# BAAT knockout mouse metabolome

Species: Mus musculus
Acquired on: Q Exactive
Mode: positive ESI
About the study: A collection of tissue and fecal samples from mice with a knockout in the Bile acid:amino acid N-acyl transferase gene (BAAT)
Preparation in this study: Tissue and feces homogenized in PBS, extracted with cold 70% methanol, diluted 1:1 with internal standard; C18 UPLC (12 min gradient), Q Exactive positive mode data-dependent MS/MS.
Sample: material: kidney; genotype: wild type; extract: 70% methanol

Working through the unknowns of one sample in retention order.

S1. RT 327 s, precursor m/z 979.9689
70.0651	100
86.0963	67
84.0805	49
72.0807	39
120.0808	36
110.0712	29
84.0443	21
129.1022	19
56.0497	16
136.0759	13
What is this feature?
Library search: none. No confident formula. Small ions: 136.0759 C8H10NO+, 129.1022 C6H13N2O+, 120.0808 C8H10N+, 110.0712 C5H8N3+, 86.0963 C5H12N+, 84.0805 C5H10N+, 84.0443 C4H6NO+, 72.0807 C4H10N+, 70.0651 C4H8N+, 56.0497 C3H6N+. Possible markers: 120.0808 (phenylalanine immonium), 110.0712 (histidine immonium), 86.0963 (leucine or isoleucine immonium).

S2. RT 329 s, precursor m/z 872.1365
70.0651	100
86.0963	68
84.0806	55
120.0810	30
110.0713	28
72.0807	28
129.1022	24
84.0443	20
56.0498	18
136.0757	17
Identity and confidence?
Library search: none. No confident formula. Small ions: 136.0757 C8H10NO+, 129.1022 C6H13N2O+, 120.0810 C8H10N+, 110.0713 C5H8N3+, 86.0963 C5H12N+, 84.0806 C5H10N+, 84.0443 C4H6NO+, 72.0807 C4H10N+, 70.0651 C4H8N+, 56.0498 C3H6N+. Possible markers: 136.0757 (tyrosine immonium), 120.0810 (phenylalanine immonium), 110.0713 (histidine immonium).

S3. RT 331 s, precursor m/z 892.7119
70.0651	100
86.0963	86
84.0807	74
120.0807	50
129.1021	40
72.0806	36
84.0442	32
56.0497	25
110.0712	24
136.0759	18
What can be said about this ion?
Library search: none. No confident formula. Small ions: 136.0759 C8H10NO+, 129.1021 C6H13N2O+, 120.0807 C8H10N+, 110.0712 C5H8N3+, 86.0963 C5H12N+, 84.0807 C5H10N+, 84.0442 C4H6NO+, 72.0806 C4H10N+, 70.0651 C4H8N+, 56.0497 C3H6N+. Possible markers: 136.0759 (tyrosine immonium), 120.0807 (phenylalanine immonium), 110.0712 (histidine immonium).

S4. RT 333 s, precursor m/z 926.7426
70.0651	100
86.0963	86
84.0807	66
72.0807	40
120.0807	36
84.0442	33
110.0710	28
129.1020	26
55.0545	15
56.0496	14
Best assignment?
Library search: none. No confident formula. Small ions: 129.1020 C6H13N2O+, 120.0807 C8H10N+, 110.0710 C5H8N3+, 86.0963 C5H12N+, 84.0807 C5H10N+, 84.0442 C4H6NO+, 72.0807 C4H10N+, 70.0651 C4H8N+, 56.0496 C3H6N+, 55.0545 C4H7+. Possible markers: 120.0807 (phenylalanine immonium), 110.0710 (histidine immonium), 86.0963 (leucine or isoleucine immonium).

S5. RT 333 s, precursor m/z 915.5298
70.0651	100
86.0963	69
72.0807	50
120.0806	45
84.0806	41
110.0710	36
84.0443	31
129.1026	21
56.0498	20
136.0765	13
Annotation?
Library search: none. No confident formula. Small ions: 129.1026 C6H13N2O+, 120.0806 C8H10N+, 110.0710 C5H8N3+, 86.0963 C5H12N+, 84.0806 C5H10N+, 84.0443 C4H6NO+, 72.0807 C4H10N+, 70.0651 C4H8N+, 56.0498 C3H6N+. Possible markers: 120.0806 (phenylalanine immonium), 110.0710 (histidine immonium), 86.0963 (leucine or isoleucine immonium).

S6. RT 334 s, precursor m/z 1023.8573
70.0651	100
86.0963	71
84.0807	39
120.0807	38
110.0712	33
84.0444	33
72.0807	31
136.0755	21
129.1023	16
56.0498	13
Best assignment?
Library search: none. No confident formula. Small ions: 136.0755 C8H10NO+, 129.1023 C6H13N2O+, 120.0807 C8H10N+, 110.0712 C5H8N3+, 86.0963 C5H12N+, 84.0807 C5H10N+, 84.0444 C4H6NO+, 72.0807 C4H10N+, 70.0651 C4H8N+, 56.0498 C3H6N+. Possible markers: 136.0755 (tyrosine immonium), 120.0807 (phenylalanine immonium), 110.0712 (histidine immonium).

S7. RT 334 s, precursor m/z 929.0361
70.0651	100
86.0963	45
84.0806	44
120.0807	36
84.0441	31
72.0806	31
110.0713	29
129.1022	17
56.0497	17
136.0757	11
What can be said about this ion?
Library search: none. No confident formula. Small ions: 136.0757 C8H10NO+, 129.1022 C6H13N2O+, 120.0807 C8H10N+, 110.0713 C5H8N3+, 86.0963 C5H12N+, 84.0806 C5H10N+, 84.0441 C4H6NO+, 72.0806 C4H10N+, 70.0651 C4H8N+, 56.0497 C3H6N+. Possible markers: 120.0807 (phenylalanine immonium), 110.0713 (histidine immonium), 86.0963 (leucine or isoleucine immonium).

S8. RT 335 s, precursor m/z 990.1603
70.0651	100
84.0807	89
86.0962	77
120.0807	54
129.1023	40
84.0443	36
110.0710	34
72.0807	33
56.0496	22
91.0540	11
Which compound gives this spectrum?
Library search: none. No confident formula. Small ions: 129.1023 C6H13N2O+, 120.0807 C8H10N+, 110.0710 C5H8N3+, 91.0540 C7H7+, 86.0962 C5H12N+, 84.0807 C5H10N+, 84.0443 C4H6NO+, 72.0807 C4H10N+, 70.0651 C4H8N+, 56.0496 C3H6N+. Possible markers: 120.0807 (phenylalanine immonium), 110.0710 (histidine immonium), 86.0962 (leucine or isoleucine immonium).

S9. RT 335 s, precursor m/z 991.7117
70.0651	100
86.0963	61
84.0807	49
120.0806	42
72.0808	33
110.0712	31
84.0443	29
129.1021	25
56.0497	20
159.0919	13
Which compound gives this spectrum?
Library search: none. No confident formula. Small ions: 159.0919 C10H11N2+, 129.1021 C6H13N2O+, 120.0806 C8H10N+, 110.0712 C5H8N3+, 86.0963 C5H12N+, 84.0807 C5H10N+, 84.0443 C4H6NO+, 72.0808 C4H10N+, 70.0651 C4H8N+, 56.0497 C3H6N+. Possible markers: 120.0806 (phenylalanine immonium), 110.0712 (histidine immonium), 86.0963 (leucine or isoleucine immonium).

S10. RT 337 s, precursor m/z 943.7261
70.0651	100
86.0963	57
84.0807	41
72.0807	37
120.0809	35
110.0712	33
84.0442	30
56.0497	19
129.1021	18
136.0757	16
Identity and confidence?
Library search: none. No confident formula. Small ions: 136.0757 C8H10NO+, 129.1021 C6H13N2O+, 120.0809 C8H10N+, 110.0712 C5H8N3+, 86.0963 C5H12N+, 84.0807 C5H10N+, 84.0442 C4H6NO+, 72.0807 C4H10N+, 70.0651 C4H8N+, 56.0497 C3H6N+. Possible markers: 136.0757 (tyrosine immonium), 120.0809 (phenylalanine immonium), 110.0712 (histidine immonium).

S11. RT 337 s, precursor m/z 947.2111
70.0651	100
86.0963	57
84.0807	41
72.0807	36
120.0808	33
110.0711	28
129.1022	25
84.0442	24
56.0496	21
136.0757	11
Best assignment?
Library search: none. No confident formula. Small ions: 136.0757 C8H10NO+, 129.1022 C6H13N2O+, 120.0808 C8H10N+, 110.0711 C5H8N3+, 86.0963 C5H12N+, 84.0807 C5H10N+, 84.0442 C4H6NO+, 72.0807 C4H10N+, 70.0651 C4H8N+, 56.0496 C3H6N+. Possible markers: 120.0808 (phenylalanine immonium), 110.0711 (histidine immonium), 86.0963 (leucine or isoleucine immonium).

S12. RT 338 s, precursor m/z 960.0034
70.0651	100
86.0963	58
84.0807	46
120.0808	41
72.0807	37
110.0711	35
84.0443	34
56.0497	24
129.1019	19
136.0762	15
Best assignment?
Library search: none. No confident formula. Small ions: 129.1019 C6H13N2O+, 120.0808 C8H10N+, 110.0711 C5H8N3+, 86.0963 C5H12N+, 84.0807 C5H10N+, 84.0443 C4H6NO+, 72.0807 C4H10N+, 70.0651 C4H8N+, 56.0497 C3H6N+. Possible markers: 120.0808 (phenylalanine immonium), 110.0711 (histidine immonium), 86.0963 (leucine or isoleucine immonium).

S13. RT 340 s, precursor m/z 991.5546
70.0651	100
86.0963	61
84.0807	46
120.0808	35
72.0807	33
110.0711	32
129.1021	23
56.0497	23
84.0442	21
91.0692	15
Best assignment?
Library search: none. No confident formula. Small ions: 129.1021 C6H13N2O+, 120.0808 C8H10N+, 110.0711 C5H8N3+, 86.0963 C5H12N+, 84.0807 C5H10N+, 84.0442 C4H6NO+, 72.0807 C4H10N+, 70.0651 C4H8N+, 56.0497 C3H6N+. Possible markers: 120.0808 (phenylalanine immonium), 110.0711 (histidine immonium), 86.0963 (leucine or isoleucine immonium).
